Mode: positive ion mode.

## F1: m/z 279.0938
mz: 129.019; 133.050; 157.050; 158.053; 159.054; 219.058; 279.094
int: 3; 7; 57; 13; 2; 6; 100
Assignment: Tentative composition C18H16OP+. Elutes at 470 s.

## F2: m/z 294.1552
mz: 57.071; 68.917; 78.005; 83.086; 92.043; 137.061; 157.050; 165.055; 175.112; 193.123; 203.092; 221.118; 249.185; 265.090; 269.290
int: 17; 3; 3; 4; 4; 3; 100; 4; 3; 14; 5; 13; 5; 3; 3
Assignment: Tentatively Triethyl citrate, CCOC(=O)CC(O)(CC(=O)OCC)C(=O)OCC (C12H20O7, [M+NH4]+). (p = 0.63). Elutes at 548 s.
Peaks: 203.092 = C9H15O5+ (C3H9NO2 lost) | 165.055 = C9H9O3+ | 157.050 = C7H9O4+ | 83.086 = C6H11+ | 57.071 = C4H9+
Structure candidates for C12H20O7 [M+NH4]+, most likely first: Triethyl citrate, CCOC(=O)CC(O)(CC(=O)OCC)C(=O)OCC, p=0.63 | other, p=0.37

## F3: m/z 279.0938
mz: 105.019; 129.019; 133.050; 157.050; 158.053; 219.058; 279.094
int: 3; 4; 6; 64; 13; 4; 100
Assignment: Tentative composition C18H16OP+. Elutes at 428 s.

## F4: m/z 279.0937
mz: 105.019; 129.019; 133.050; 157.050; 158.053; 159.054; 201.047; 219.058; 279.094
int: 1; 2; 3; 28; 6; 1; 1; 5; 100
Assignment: Tentative composition C18H16OP+. Elutes at 535 s.

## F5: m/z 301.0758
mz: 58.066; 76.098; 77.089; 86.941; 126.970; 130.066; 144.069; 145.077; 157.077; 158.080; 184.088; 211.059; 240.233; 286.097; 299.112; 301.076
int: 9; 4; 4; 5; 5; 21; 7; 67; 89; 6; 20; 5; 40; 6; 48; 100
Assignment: Tentative composition C18H15NaOP+. Another ion of the same compound would help confirm this. Elutes at 549 s.

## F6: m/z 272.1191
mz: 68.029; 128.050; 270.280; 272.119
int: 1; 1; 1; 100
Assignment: The ion is C18H14N3+. This scan alone may not settle the call. Elutes at 529 s.

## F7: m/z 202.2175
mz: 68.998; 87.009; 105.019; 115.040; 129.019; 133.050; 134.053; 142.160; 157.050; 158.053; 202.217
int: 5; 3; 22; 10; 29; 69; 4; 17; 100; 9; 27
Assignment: Tentative composition C12H28NO+. This scan alone may not settle the call. Some main peaks are unassigned, so the spectrum may be mixed. Elutes at 499 s.

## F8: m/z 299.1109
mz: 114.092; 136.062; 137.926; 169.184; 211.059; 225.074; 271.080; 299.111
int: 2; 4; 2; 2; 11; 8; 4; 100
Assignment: Likely Triethyl citrate, CCOC(=O)CC(O)(CC(=O)OCC)C(=O)OCC (C12H20O7, [M+Na]+). Likely class: Carboxylic acids and derivatives. (p = 0.86). Elutes at 395 s.
Peaks: 299.111 = precursor | 271.080 = C10H16NaO7+ (C2H4 lost) | 225.074 = C9H14NaO5+ (C3H6O2 lost) | 211.059 = C8H12NaO5+ (C4H8O2 lost)
Structure candidates for C12H20O7 [M+Na]+, most likely first: Triethyl citrate, CCOC(=O)CC(O)(CC(=O)OCC)C(=O)OCC, p=0.86 | other, p=0.14

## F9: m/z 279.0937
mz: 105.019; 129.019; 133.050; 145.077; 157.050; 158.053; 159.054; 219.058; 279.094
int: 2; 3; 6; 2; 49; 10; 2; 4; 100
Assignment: Tentative composition C18H16OP+. Elutes at 514 s.

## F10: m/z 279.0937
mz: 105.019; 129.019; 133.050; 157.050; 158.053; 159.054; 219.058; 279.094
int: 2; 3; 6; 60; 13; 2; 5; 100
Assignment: Tentative composition C18H16OP+. Elutes at 449 s.

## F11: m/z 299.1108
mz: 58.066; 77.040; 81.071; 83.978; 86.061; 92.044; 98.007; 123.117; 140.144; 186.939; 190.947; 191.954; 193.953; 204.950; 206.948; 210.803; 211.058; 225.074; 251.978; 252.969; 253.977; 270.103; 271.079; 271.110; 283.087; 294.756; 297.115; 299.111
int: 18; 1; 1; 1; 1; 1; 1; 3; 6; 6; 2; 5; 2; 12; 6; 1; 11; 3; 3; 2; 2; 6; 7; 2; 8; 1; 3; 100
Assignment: The ion is C12H20NaO7+. Elutes at 513 s.

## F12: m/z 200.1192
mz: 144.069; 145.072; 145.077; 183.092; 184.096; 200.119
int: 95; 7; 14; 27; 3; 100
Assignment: Tentatively N-(propan-2-ylideneamino)quinolin-2-amine, CC(C)=NNc1ccc2ccccc2n1 (C12H13N3, [M+H]+). Likely class: Quinolines and derivatives. (p = 0.61). Elutes at 456 s.
Peaks: 200.119 = precursor | 183.092 = C12H11N2+ (NH3 lost) | 145.077 = C9H9N2+ (C3H5N lost) | 144.069 = C9H8N2+•
Structure candidates for C12H13N3 [M+H]+, most likely first: N-(propan-2-ylideneamino)quinolin-2-amine, CC(C)=NNc1ccc2ccccc2n1, p=0.61 | N-(propan-2-ylideneamino)quinolin-8-amine, CC(C)=NNc1cccc2cccnc12, p=0.11 | other, p=0.28

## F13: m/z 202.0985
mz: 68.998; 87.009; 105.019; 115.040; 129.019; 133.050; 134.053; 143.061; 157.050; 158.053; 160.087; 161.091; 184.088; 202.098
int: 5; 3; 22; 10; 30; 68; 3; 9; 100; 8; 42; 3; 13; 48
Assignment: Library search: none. No formula scored well. Neutral losses: H2O to 184.088, C2H2O to 160.087. Low-mass fragments fit 160.087 C9H10N3+, 143.061 C9H7N2+. Elutes at 381 s.

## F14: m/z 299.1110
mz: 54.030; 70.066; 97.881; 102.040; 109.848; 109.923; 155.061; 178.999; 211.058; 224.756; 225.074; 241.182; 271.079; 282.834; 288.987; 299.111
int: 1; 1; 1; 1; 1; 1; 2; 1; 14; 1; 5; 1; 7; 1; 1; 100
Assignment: Likely Triethyl citrate, CCOC(=O)CC(O)(CC(=O)OCC)C(=O)OCC (C12H20O7, [M+Na]+). Likely class: Carboxylic acids and derivatives. This scan alone may not settle the call. (p = 0.74). Elutes at 458 s.
Peaks: 299.111 = precursor | 271.079 = C10H16NaO7+ (C2H4 lost) | 225.074 = C9H14NaO5+ (C3H6O2 lost) | 211.058 = C8H12NaO5+ (C4H8O2 lost)
Structure candidates for C12H20O7 [M+Na]+, most likely first: Triethyl citrate, CCOC(=O)CC(O)(CC(=O)OCC)C(=O)OCC, p=0.74 | other, p=0.26

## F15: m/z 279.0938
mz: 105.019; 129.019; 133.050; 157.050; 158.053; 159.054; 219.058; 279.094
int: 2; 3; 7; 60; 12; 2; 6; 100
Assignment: Tentative composition C18H16OP+. Elutes at 407 s.

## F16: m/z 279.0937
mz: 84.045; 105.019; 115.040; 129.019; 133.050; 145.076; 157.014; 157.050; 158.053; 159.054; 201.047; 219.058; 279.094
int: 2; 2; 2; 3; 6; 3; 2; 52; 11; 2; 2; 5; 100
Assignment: Tentative composition C18H16OP+. Elutes at 504 s.

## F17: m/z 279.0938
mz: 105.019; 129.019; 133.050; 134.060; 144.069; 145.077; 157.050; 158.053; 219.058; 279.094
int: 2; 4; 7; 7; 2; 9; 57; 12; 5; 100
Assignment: Tentative composition C18H16OP+. Elutes at 482 s.

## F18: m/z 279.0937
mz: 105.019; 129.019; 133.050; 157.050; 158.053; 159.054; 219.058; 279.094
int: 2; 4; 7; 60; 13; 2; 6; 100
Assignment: Tentative composition C18H16OP+. Elutes at 385 s.

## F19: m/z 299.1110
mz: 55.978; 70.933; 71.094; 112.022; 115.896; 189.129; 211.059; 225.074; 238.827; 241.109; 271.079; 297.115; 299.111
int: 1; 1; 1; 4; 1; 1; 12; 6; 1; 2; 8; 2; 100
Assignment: Likely Triethyl citrate, CCOC(=O)CC(O)(CC(=O)OCC)C(=O)OCC (C12H20O7, [M+Na]+). Likely class: Carboxylic acids and derivatives. (p = 0.88). Elutes at 492 s.
Peaks: 299.111 = precursor | 271.079 = C10H16NaO7+ (C2H4 lost) | 241.109 = C12H17O5+ (H3NaO2 lost) | 225.074 = C9H14NaO5+ (C3H6O2 lost) | 211.059 = C8H12NaO5+ (C4H8O2 lost)
Structure candidates for C12H20O7 [M+Na]+, most likely first: Triethyl citrate, CCOC(=O)CC(O)(CC(=O)OCC)C(=O)OCC, p=0.88 | other, p=0.12

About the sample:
Organism or sample type: Homo sapiens
Mass spectrometer: Q Exactive
Material: cultured cells
Title: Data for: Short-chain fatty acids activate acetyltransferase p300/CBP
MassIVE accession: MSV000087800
